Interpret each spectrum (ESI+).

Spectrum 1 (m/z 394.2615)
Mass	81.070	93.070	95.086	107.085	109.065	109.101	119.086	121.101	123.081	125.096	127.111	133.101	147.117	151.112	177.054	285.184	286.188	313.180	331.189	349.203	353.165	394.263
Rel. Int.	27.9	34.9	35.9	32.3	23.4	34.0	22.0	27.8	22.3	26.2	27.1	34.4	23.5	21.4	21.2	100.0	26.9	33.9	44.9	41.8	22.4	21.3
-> Neutral losses: C2H7N to 349.203. Low-mass fragments fit 133.101 C10H13+, 109.101 C8H13+, 107.085 C8H11+, 95.086 C7H11+, 93.070 C7H9+. tR 4.2 min.

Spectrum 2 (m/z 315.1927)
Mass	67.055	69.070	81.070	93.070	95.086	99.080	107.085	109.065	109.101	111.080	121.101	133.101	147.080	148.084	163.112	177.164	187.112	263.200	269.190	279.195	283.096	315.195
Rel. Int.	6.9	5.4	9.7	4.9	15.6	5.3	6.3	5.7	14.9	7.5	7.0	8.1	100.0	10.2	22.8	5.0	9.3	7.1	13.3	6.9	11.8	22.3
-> Ion formula probably C18H28NaO3+. This ion alone may not settle the call. tR 4.2 min.

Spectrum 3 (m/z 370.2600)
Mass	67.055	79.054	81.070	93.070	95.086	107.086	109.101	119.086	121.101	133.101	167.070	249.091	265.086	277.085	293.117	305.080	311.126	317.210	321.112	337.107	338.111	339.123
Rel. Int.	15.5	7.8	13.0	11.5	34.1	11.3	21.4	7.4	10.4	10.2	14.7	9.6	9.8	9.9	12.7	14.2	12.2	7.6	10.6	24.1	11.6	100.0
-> Ion formula probably C20H36NO5+. This ion alone may not settle the call. Some main peaks are unassigned, so the spectrum may be mixed. tR 4.3 min.

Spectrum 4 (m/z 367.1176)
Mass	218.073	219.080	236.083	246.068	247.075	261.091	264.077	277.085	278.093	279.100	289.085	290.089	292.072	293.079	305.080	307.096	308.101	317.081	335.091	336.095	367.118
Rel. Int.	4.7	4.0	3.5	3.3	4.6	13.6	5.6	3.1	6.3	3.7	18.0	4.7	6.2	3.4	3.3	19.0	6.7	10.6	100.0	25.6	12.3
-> C21H19O6+; most likely C21H18O6 as [M+H]+. No structure assigned. tR 4.3 min.

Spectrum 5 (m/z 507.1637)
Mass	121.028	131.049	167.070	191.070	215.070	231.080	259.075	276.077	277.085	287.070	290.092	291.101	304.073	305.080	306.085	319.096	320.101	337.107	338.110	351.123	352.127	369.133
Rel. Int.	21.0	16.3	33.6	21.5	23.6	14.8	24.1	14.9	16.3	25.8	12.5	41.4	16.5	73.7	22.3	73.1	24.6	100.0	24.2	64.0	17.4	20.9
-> C28H27O9+; most likely C28H26O9 as [M+H]+. No structure assigned. tR 4.3 min.
Chance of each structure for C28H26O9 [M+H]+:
21% COc1cc(C2Oc3c(OC)cc(C=CC=O)cc3C2COC(=O)c2ccc(O)cc2)cc(OC)c1O (in silico)
79% none of these

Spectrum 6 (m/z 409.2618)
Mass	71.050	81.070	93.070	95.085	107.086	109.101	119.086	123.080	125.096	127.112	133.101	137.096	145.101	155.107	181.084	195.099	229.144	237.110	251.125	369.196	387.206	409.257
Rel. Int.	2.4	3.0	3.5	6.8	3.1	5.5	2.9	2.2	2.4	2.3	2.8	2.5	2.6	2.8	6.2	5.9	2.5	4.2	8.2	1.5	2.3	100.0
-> Low-mass fragments fit 109.101 C8H13+, 107.086 C8H11+, 95.085 C7H11+, 93.070 C7H9+, 81.070 C6H9+. tR 4.3 min.

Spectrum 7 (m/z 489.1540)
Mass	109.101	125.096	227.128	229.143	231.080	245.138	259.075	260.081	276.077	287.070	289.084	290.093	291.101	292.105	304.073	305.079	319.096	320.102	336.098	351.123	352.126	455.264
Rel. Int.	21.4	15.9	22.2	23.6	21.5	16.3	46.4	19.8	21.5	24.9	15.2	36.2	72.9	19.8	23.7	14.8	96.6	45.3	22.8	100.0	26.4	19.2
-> C28H25O8+; most likely C28H24O8 as [M+H]+. No structure assigned. tR 4.3 min.

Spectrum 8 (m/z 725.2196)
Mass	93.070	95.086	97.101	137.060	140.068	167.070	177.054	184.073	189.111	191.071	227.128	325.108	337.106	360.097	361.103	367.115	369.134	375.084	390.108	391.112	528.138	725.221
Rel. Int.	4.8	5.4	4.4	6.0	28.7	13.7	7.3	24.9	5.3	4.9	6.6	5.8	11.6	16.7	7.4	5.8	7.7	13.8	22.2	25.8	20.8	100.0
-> Low-mass fragments fit 97.101 C7H13+, 95.086 C7H11+, 93.070 C7H9+. tR 4.3 min.

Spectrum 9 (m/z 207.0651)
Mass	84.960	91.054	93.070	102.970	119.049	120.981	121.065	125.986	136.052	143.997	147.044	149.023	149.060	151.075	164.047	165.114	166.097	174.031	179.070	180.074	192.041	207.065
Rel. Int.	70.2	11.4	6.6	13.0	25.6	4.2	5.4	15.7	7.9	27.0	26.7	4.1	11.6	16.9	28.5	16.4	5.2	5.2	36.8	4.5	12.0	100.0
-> Ion formula probably C11H11O4+. tR 4.3 min.

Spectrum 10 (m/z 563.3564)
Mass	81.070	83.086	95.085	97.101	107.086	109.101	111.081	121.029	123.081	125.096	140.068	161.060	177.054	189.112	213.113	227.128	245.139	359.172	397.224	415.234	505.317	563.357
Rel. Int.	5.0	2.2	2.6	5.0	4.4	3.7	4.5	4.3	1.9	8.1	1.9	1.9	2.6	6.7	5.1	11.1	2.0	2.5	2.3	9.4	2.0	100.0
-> Tentative formulas, best first: C32H51O8+ 0.73. Low-mass fragments fit 125.096 C8H13O+, 111.081 C7H11O+, 107.086 C8H11+, 97.101 C7H13+, 81.070 C6H9+. tR 4.3 min.

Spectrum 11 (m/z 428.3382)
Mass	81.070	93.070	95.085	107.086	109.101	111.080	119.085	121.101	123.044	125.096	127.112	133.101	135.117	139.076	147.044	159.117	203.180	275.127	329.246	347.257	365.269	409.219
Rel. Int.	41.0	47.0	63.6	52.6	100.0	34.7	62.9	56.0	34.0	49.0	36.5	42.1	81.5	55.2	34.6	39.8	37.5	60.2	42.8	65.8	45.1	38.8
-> Tentative formulas, best first: C24H46NO5+ 0.46. Low-mass fragments fit 135.117 C10H15+, 121.101 C9H13+, 119.085 C9H11+, 109.101 C8H13+, 95.085 C7H11+. tR 4.3 min.

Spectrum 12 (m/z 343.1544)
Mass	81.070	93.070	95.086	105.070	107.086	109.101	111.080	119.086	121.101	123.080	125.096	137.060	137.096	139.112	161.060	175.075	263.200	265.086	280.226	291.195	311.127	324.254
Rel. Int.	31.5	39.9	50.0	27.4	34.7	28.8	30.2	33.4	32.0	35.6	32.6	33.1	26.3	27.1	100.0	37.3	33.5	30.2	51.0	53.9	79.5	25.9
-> Peaks explained: 311.127 C19H19O4+, 175.075 C11H11O2+, 161.060 C10H9O2+, 123.080 C8H11O+, 95.086 C7H11+, 93.070 C7H9+. Ion formula probably C20H23O5+. tR 4.3 min.

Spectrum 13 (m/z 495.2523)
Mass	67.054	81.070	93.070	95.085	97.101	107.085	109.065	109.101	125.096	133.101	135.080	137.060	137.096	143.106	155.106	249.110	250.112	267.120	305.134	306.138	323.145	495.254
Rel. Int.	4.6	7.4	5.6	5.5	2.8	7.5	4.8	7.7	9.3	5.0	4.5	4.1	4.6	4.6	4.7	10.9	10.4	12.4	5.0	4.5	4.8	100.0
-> Low-mass fragments fit 109.101 C8H13+, 107.085 C8H11+, 95.085 C7H11+, 93.070 C7H9+, 81.070 C6H9+. tR 4.3 min.

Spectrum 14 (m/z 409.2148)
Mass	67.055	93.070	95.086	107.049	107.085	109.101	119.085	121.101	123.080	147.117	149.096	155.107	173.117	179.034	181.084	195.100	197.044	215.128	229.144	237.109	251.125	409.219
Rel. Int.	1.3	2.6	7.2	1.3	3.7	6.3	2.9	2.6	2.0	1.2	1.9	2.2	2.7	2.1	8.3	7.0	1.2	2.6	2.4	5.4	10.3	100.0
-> Low-mass fragments fit 173.117 C9H17O3+, 119.085 C9H11+, 109.101 C8H13+, 107.085 C8H11+, 95.086 C7H11+. tR 4.3 min.

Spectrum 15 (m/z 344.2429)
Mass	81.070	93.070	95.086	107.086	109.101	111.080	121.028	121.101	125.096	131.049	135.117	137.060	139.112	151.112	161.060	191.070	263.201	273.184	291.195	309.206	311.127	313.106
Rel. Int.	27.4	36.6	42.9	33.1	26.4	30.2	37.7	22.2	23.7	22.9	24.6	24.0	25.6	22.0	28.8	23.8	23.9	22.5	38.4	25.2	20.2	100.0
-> Fragment formulas: 291.195 C18H27O3+, 95.086 C7H11+. C18H34NO5+; most likely C18H30O5 as [M+NH4]+. No structure assigned. tR 4.3 min.

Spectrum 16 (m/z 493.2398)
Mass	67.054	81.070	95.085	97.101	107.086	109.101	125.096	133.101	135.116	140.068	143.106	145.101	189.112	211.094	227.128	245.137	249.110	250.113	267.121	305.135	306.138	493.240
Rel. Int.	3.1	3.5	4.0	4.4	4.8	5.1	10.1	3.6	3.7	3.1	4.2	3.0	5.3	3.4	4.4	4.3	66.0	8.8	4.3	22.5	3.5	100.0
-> Main product ions: 305.135 C15H22NaO5+, 249.110 C12H18NaO4+, 125.096 C8H13O+. C24H38NaO9+; most likely C24H38O9 as [M+Na]+. No structure assigned. tR 4.3 min.

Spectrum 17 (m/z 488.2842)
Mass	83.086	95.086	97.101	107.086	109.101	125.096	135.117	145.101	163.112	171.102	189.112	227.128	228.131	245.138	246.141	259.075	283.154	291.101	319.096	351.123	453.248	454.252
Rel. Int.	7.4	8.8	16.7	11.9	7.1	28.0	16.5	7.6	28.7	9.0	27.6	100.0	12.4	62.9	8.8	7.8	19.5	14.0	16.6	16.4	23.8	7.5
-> C24H42NO9+; most likely C24H38O9 as [M+NH4]+. No structure assigned. This ion alone may not settle the call. tR 4.3 min.

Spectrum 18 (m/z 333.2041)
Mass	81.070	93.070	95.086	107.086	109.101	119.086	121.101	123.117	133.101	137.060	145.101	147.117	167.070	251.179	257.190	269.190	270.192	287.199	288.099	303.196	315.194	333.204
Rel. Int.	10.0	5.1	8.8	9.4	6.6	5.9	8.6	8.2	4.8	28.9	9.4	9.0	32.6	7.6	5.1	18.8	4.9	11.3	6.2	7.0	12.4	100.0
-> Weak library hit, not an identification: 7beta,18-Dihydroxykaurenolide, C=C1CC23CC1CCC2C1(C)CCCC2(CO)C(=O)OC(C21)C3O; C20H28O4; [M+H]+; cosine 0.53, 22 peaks. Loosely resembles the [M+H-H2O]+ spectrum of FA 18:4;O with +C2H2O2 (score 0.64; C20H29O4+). Tentative formulas, best first: C20H29O4+ 0.85. Assuming C20H29O4+: fragment formulas: 315.194 C20H27O3+, 287.199 C19H27O2+, 269.190 C19H25O+, 167.070 C9H11O3+, 137.060 C8H9O2+, 81.070 C6H9+. Neutral losses: H2O to 315.194, CH2O2 to 287.199, CH2O2 + H2O to 269.190. tR 4.3 min.

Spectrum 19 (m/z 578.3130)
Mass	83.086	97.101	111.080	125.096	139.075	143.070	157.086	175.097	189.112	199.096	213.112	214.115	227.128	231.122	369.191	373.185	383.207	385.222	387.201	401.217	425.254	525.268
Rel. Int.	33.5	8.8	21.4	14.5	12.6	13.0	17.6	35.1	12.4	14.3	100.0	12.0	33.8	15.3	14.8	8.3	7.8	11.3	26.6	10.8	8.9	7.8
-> Low-mass fragments fit 157.086 C8H13O3+, 143.070 C7H11O3+, 125.096 C8H13O+, 111.080 C7H11O+, 83.086 C6H11+. tR 4.3 min.

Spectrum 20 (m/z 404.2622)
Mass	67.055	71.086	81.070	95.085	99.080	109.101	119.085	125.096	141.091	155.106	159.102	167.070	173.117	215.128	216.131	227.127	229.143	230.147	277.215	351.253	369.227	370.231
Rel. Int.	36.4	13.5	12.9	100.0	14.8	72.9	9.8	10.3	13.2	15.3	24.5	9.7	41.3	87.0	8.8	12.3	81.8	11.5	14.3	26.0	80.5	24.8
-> C20H38NO7+; most likely C20H34O7 as [M+NH4]+. No structure assigned. tR 4.3 min.

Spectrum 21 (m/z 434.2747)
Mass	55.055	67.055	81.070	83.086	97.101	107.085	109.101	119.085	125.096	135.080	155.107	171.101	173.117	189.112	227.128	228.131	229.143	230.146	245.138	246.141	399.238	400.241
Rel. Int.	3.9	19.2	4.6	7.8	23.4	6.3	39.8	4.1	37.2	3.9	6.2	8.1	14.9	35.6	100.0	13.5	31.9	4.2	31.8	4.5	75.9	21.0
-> C21H40NO8+; most likely C21H36O8 as [M+NH4]+. No structure assigned. tR 4.3 min.

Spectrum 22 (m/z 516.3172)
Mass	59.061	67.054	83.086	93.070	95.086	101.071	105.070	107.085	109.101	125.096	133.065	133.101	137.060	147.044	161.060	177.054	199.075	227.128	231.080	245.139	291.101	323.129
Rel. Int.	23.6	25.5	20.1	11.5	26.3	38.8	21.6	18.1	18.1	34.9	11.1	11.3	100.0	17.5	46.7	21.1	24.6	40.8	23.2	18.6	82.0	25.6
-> Peaks explained: 227.128 C12H19O4+, 161.060 C10H9O2+, 137.060 C8H9O2+. [M+NH4]+ of C26H42O9; best candidate, uncertain: Pseudomonic acid D, CC(=CC(=O)OCCCCC=CCCC(=O)O)CC1OCC(CC2OC2C(C)C(C)O)C(O)C1O. tR 4.3 min.
Chance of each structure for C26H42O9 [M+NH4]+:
52% Pseudomonic acid D, CC(=CC(=O)OCCCCC=CCCC(=O)O)CC1OCC(CC2OC2C(C)C(C)O)C(O)C1O
48% none of these

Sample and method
Sample origin: Mus musculus
Acquired on: Q Exactive
Study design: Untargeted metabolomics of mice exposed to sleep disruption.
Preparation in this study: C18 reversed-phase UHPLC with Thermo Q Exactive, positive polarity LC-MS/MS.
Treatment: sleep disruption (group not specified)
Strain: C57BL/6N
Method: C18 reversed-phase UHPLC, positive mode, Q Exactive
Title: ONR MouseStudy
Accession: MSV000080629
